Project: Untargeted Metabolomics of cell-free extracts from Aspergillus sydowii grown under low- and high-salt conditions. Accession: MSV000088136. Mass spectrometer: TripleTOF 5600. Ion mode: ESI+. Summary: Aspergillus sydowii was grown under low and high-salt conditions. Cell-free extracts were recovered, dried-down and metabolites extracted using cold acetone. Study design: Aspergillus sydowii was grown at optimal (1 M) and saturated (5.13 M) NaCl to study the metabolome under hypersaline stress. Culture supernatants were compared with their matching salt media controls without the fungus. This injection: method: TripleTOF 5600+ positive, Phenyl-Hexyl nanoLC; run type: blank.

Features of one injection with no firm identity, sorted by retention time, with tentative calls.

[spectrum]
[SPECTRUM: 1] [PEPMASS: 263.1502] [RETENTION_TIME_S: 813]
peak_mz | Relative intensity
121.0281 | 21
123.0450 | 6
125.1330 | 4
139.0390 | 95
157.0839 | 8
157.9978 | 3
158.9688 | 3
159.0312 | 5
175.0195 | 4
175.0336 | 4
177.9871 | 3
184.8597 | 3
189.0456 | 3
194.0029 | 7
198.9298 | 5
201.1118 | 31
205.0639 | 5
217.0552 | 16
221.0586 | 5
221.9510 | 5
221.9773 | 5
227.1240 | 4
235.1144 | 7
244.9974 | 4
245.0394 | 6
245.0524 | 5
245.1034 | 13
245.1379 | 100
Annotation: C12H23O6+; most likely C12H22O6 as [M+H]+. No structure assigned. A better scan would help confirm this.
Peak formulas, by exact mass: m/z 121.0281 C7H5O2+; m/z 123.0450 C7H7O2+; m/z 139.0390 C7H7O3+; m/z 201.1118 C10H17O4+ (C2H6O2 lost); m/z 245.1379 C12H21O5+ (H2O lost)

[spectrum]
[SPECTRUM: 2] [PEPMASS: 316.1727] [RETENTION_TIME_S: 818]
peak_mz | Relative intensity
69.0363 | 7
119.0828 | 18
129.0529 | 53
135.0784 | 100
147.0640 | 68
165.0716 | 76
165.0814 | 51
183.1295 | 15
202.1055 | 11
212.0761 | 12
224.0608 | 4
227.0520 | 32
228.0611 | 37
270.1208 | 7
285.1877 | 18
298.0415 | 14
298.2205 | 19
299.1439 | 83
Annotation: Ion formula probably C15H26NO6+. A better scan would help confirm this. Some main peaks are unassigned, so the spectrum may be mixed.

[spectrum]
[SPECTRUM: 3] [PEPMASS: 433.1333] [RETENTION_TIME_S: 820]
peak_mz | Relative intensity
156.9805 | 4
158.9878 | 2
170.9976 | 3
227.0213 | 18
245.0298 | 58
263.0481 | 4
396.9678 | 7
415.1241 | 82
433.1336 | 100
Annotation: Neutral losses: H2O to 415.1241. Tentative formulas, best first: C23H21N4O3S+ (90% of fragment height).

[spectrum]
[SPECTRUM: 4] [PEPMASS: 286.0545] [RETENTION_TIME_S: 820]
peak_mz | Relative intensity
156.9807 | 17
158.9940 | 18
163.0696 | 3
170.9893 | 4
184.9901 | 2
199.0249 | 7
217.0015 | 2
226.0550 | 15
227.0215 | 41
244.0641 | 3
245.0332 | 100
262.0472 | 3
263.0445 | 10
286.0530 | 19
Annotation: Tentative formulas, best first: C9H12ClF3N3O2+ (78% of fragment height).

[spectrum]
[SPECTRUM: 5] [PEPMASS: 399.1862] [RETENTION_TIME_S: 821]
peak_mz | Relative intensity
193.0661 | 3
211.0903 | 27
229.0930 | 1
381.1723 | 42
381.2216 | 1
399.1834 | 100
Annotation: Tentative formulas, best first: C21H27N4O2S+ (94% of fragment height).

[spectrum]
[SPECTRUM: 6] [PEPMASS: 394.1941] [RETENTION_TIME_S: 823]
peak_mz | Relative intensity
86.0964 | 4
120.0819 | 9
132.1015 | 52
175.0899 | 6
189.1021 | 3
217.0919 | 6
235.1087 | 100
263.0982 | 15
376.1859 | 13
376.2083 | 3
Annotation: C19H28N3O6+; most likely C19H27N3O6 as [M+H]+. No structure assigned. Class: Polypeptides.
Peak formulas, by exact mass: m/z 86.0964 C5H12N+; m/z 120.0819 C8H10N+; m/z 132.1015 C6H14NO2+; m/z 235.1087 C12H15N2O3+; m/z 376.1859 C19H26N3O5+ (H2O lost)
Ranked candidates for C19H27N3O6 [M+H]+: Asp-Phe-Leu, CC(C)CC(NC(=O)C(Cc1ccccc1)NC(=O)C(N)CC(=O)O)C(=O)O 6%; Asp-Phe-Ile, CCC(C)C(NC(=O)C(Cc1ccccc1)NC(=O)C(N)CC(=O)O)C(=O)O 6%; not listed 88%

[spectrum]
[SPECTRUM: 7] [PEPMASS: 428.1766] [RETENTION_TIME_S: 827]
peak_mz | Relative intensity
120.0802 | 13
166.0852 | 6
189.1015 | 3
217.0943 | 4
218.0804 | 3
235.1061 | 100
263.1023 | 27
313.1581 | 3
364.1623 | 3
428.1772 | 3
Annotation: Not annotated.

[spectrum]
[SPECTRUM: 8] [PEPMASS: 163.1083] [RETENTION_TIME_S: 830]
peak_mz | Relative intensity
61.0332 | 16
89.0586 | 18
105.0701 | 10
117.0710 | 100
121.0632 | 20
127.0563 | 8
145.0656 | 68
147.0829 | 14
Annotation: Neutral losses: C3H6 to 121.0632. Low-mass fragments fit 89.0586 C4H9O2+. Possible markers: 89.0586 (polyethylene glycol unit).
